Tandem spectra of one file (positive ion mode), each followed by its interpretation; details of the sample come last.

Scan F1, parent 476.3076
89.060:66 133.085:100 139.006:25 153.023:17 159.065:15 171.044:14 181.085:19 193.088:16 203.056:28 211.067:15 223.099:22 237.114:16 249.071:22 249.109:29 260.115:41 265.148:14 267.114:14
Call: Tentative composition C20H46NO11+. (p = 0.77). Observed at 218 s.
Peaks: 260.115 = C11H18NO6+; 203.056 = C8H11O6+; 171.044 = C11H7O2+; 159.065 = C7H11O4+; 133.085 = C6H13O3+; 89.060 = C4H9O2+

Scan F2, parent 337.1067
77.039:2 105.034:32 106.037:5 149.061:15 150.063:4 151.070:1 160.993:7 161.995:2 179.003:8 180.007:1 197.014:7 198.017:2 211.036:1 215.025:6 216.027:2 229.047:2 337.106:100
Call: Likely Diethylene glycol dibenzoate, O=C(OCCOCCOC(=O)c1ccccc1)c1ccccc1 (C18H18O5, [M+Na]+). Likely class: Benzene and substituted derivatives. (p = 0.87). Observed at 387 s.
Structure candidates for C18H18O5 [M+Na]+, most likely first: Diethylene glycol dibenzoate, O=C(OCCOCCOC(=O)c1ccccc1)c1ccccc1 0.87; not listed 0.13
Peaks: 337.106 = C18H18NaO5+ (precursor); 229.047 = C11H10NaO4+; 149.061 = C9H9O2+ (piece *CCOC(=O)c1ccccc1); 105.034 = C7H5O+ benzoyl; 77.039 = C6H5+ phenyl

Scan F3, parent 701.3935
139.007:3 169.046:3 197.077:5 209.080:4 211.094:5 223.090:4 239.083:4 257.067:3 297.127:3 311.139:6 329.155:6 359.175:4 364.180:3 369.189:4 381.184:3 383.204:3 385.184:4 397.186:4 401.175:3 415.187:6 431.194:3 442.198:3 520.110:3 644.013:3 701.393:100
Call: Tentatively HO-PEG15-OH, OCCOCCOCCOCCOCCOCCOCCOCCOCCOCCOCCOCCOCCOCCOCCO (C30H62O16, [M+Na]+). Another ion of the same compound would help confirm this. (p = 0.62). Observed at 244 s.
Peaks: 701.393 = C30H62NaO16+ (precursor); 257.067 = C11H13O7+

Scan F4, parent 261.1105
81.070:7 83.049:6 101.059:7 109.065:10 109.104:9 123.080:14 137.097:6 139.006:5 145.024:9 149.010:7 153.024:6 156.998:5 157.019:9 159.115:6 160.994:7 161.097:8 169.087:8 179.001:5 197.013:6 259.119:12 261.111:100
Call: Tentative composition C13H18NaO4+. A better scan would help confirm this. (p = 0.73). Observed at 300 s.
Peaks: 261.111 = C13H18NaO4+ (precursor); 169.087 = C9H13O3+; 161.097 = C11H13O+; 145.024 = C7H6NaO2+; 109.065 = C7H9O+; 101.059 = C5H9O2+; 83.049 = C5H7O+; 81.070 = C6H9+

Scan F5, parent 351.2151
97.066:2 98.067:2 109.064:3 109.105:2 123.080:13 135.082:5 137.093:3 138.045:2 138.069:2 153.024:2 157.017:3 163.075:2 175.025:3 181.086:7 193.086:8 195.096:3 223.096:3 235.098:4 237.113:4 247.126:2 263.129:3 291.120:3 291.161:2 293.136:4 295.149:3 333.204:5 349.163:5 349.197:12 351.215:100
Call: Tentative composition C20H31O5+. A better scan would help confirm this. (p = 0.75). Observed at 284 s.
Peaks: 351.215 = C20H31O5+ (precursor); 333.204 = C20H29O4+; 293.136 = C16H21O5+; 291.161 = C17H23O4+; 263.129 = C15H19O4+; 235.098 = C13H15O4+; 223.096 = C12H15O4+; 163.075 = C10H11O2+; 135.082 = C9H11O+; 109.064 = C7H9O+; 97.066 = C6H9O+

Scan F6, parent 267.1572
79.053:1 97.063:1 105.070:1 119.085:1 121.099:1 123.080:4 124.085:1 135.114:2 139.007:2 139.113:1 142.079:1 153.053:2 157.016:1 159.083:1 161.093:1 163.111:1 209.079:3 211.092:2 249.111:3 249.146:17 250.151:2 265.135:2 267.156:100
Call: Ion C15H23O4+, likely [M+H]+ of C15H22O4; structure open. A better scan would help confirm this. (p = 0.71). Observed at 229 s.
Structure candidates for C15H22O4 [M+H]+, most likely first: CC1=COC2OC3(C)CCC4C(C)CCC1C24OO3 0.14; Sambucinol, CC1=CC23OC4C(O)CC(C)(C4(CO)O2)C3(C)CC1 0.03; not listed 0.83
Peaks: 267.156 = C15H23O4+ (precursor); 249.146 = C15H21O3+; 163.111 = C11H15O+; 139.113 = C9H15O+; 119.085 = C9H11+; 105.070 = C8H9+; 97.063 = C6H9O+; 79.053 = C6H7+

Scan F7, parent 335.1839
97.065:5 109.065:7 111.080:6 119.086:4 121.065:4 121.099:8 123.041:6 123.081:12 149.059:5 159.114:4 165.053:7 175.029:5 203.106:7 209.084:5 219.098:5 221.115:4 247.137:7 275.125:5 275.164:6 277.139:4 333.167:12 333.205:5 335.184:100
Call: Tentative composition C19H27O5+. This spectrum alone may not be enough to confirm it. Observed at 290 s.

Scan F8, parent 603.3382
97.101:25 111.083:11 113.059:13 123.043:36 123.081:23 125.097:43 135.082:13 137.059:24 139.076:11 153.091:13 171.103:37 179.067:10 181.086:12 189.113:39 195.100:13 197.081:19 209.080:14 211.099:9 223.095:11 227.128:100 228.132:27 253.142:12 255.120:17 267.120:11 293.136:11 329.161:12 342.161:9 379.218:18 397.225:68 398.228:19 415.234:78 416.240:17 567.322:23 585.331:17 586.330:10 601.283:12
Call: Tentative composition C30H51O12+. (p = 0.57). Observed at 379 s.
Peaks: 585.331 = C30H49O11+; 567.322 = C30H47O10+; 415.234 = C21H35O8+; 397.225 = C21H33O7+; 329.161 = C16H25O7+; 293.136 = C16H21O5+; 253.142 = C14H21O4+; 227.128 = C12H19O4+; 223.095 = C12H15O4+; 211.099 = C11H15O4+; 189.113 = C9H17O4+; 171.103 = C9H15O3+; 153.091 = C9H13O2+; 139.076 = C8H11O2+; 135.082 = C9H11O+; 125.097 = C8H13O+; 113.059 = C6H9O2+; 97.101 = C7H13+

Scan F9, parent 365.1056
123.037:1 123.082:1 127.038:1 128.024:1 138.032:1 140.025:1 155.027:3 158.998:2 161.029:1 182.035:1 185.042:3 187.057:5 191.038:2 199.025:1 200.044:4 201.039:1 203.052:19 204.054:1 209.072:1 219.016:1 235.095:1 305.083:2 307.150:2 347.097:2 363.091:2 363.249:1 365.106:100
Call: Ion C12H22NaO11+, likely [M+Na]+ of C12H22O11; structure open. Likely class: Organooxygen compounds. (p = 0.85). Observed at 14 s.
Peaks: 365.106 = C12H22NaO11+ (precursor); 347.097 = C12H20NaO10+; 305.083 = C10H18NaO9+; 203.052 = C6H12NaO6+; 201.039 = C6H10NaO6+; 199.025 = C8H7O6+; 187.057 = C6H12NaO5+; 185.042 = C6H10NaO5+

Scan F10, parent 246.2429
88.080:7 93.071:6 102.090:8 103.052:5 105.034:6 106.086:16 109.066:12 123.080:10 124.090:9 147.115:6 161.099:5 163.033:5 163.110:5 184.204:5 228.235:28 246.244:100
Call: Tentative composition C14H32NO2+. Observed at 304 s.

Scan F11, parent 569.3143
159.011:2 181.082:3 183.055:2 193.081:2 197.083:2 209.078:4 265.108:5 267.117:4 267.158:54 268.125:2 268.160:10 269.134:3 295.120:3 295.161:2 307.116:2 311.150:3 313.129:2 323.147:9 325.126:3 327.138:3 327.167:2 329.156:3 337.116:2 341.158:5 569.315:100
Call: Likely dodecaethylene glycol, OCCOCCOCCOCCOCCOCCOCCOCCOCCOCCOCCOCCO (C24H50O13, [M+Na]+). Another ion of the same compound would help confirm this. (p = 0.76). Observed at 231 s.
Peaks: 569.315 = C24H50NaO13+ (precursor); 311.150 = C16H23O6+; 295.120 = C15H19O6+; 265.108 = C14H17O5+

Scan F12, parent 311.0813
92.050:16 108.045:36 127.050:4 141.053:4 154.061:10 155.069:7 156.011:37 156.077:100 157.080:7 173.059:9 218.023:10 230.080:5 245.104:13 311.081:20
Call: Likely Sulfadimethoxine, COc1cc(NS(=O)(=O)c2ccc(N)cc2)nc(OC)n1 (C12H14N4O4S, [M+H]+). Likely class: Benzene and substituted derivatives. (p = 0.79). Observed at 260 s.
Structure candidates for C12H14N4O4S [M+H]+, most likely first: Sulfadimethoxine, COc1cc(NS(=O)(=O)c2ccc(N)cc2)nc(OC)n1 0.79; sulphamoprine, COc1cc(OC)nc(NS(=O)(=O)c2ccc(N)cc2)n1 0.09; Sulfadoxine, COc1ncnc(NS(=O)(=O)c2ccc(N)cc2)c1OC 0.05; not listed 0.07
Peaks: 311.081 = C12H15N4O4S+ (precursor); 245.104 = C12H13N4O2+; 218.023 = C6H8N3O4S+ (piece *S(=O)(=O)Nc1cc(OC)nc(OC)n1); 156.077 = C6H10N3O2+ (piece *Nc1cc(OC)nc(OC)n1); 156.011 = C6H6NO2S+ (piece *S(=O)(=O)c1ccc(N)cc1); 154.061 = C6H8N3O2+ (piece *Nc1cc(OC)nc(OC)n1); 108.045 = C6H6NO+; 92.050 = C6H6N+ (piece *c1ccc(N)cc1)

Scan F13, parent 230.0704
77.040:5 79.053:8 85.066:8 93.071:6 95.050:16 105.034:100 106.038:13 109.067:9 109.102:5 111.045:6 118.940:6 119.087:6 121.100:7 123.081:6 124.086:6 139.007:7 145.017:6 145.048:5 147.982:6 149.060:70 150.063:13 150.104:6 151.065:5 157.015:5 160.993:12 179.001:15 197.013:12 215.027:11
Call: Small ions: 93.071 C7H9+, 85.066 C5H9O+. Observed at 252 s.

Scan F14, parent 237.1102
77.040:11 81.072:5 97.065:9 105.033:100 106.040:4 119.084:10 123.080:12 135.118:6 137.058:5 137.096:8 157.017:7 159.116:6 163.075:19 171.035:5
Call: Ranked ion formulas (unconfirmed): C13H17O4+ 0.25; C11H18NaO4+ 0.09. Small ions: 135.118 C10H15+. Observed at 294 s.

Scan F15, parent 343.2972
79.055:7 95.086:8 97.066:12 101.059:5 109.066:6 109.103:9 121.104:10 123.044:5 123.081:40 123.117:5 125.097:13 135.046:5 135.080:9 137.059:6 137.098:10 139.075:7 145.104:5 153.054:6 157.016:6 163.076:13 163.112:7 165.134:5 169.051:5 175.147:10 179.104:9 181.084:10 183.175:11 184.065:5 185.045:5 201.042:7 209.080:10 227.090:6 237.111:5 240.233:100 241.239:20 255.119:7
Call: Tentative composition C19H39N2O3+. Likely class: Carboxylic acids and derivatives. (p = 0.89). Observed at 344 s.
Peaks: 240.233 = C15H30NO+; 183.175 = C12H23O+; 175.147 = C13H19+; 163.112 = C11H15O+; 163.076 = C10H11O2+; 153.054 = C8H9O3+; 139.075 = C8H11O2+; 135.080 = C9H11O+; 135.046 = C8H7O2+; 125.097 = C8H13O+; 123.117 = C9H15+; 109.066 = C7H9O+; 101.059 = C5H9O2+; 97.066 = C6H9O+; 95.086 = C7H11+; 79.055 = C6H7+

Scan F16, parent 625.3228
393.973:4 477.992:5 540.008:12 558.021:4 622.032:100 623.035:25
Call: Tentative composition C30H50NaO12+. Another ion of the same compound would help confirm this. Much of the strong signal is not assigned to this ion. Observed at 379 s.

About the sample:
Acquired on: maXis
Method: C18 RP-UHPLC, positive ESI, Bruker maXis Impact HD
Run type: blank
Dataset: feeding study
Repository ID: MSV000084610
